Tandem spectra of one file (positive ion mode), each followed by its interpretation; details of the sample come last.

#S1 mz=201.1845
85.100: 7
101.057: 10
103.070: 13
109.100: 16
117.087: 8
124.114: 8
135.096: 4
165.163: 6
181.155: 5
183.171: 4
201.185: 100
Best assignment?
C12H25O2+; most likely C12H24O2 as [M+H]+. No structure assigned. Eluted at 6.2 min.

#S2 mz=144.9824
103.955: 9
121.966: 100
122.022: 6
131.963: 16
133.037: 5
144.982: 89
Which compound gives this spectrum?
Likely chromium adduct ion: CrC2H7NO3+. Eluted at 6.2 min.

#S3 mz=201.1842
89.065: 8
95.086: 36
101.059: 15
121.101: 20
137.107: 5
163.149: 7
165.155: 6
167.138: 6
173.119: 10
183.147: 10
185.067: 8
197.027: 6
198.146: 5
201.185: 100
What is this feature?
C12H25O2+; most likely C12H24O2 as [M+H]+. No structure assigned. Eluted at 6.2 min.
Assigned peaks: 95.086 C7H11+; 101.059 C5H9O2+; 121.101 C9H13+ (loss of C3H12O2); 201.185 C12H25O2+ (precursor)
Possible structures for C12H24O2 [M+H]+ (probability): 12% 3,7-Dimethyloctyl ethanoate, CC(=O)OCCC(C)CCCC(C)C; 5% 1-methoxy-4-(2-methoxypropan-2-yl)-1-methylcyclohexane, COC1(C)CCC(C(C)(C)OC)CC1; 4% 1-Hexanol, 5-methyl-2-(1-methylethyl)-, acetate, CC(=O)OCC(CCC(C)C)C(C)C; 79% not listed

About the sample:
Sample origin: Homo sapiens
Mass spectrometer: maXis
Preparation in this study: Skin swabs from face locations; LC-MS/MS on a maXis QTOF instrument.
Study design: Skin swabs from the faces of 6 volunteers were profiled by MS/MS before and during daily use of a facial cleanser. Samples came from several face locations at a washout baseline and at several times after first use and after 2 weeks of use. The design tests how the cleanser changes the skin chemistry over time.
This injection: material: facial skin swab; treatment: Colgate facial cleanser; time: day 14, 88 hours after use
Project: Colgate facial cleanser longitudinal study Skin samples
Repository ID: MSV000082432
